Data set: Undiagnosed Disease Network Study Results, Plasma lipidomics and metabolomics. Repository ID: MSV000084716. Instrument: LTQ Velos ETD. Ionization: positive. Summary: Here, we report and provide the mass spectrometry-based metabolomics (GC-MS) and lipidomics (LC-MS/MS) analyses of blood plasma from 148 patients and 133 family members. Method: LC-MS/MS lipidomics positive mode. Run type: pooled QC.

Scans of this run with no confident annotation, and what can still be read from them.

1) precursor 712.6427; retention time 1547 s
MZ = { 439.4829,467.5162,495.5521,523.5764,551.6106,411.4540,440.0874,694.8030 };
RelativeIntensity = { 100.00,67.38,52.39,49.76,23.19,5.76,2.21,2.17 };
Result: Tentative composition C43H86NO6+.

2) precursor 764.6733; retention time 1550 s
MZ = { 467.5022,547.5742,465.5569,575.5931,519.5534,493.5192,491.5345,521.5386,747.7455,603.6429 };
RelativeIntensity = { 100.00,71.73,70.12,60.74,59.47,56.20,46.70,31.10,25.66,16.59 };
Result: Composition C47H90NO6+; not identified further. This scan alone may not settle the call.

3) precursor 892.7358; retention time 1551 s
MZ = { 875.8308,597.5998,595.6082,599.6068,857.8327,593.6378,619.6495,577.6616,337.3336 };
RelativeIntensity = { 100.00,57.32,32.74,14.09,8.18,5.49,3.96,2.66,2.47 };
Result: Tentative composition C57H98NO6+.

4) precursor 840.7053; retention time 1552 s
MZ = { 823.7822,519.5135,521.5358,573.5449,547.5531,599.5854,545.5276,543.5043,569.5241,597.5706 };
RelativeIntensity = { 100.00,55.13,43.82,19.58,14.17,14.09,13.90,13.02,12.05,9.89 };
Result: Tentative composition C53H94NO6+.

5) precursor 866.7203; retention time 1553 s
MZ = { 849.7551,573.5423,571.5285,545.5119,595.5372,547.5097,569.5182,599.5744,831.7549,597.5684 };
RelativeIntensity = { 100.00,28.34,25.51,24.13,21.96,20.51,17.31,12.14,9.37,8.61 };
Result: Tentative composition C55H96NO6+.

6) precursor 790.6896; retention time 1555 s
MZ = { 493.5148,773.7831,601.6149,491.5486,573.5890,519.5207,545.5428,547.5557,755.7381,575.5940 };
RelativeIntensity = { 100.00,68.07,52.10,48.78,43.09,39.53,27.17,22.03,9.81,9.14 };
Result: Tentative composition C49H92NO6+.

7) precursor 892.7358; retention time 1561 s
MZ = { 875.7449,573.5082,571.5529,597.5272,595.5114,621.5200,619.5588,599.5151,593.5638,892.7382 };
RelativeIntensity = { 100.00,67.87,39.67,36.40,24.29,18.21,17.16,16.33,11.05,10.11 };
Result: Tentative composition C57H98NO6+. This scan alone may not settle the call.

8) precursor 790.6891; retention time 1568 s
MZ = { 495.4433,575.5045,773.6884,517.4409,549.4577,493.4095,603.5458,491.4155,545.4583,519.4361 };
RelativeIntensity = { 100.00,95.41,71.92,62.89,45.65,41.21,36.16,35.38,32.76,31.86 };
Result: Tentative composition C49H92NO6+.
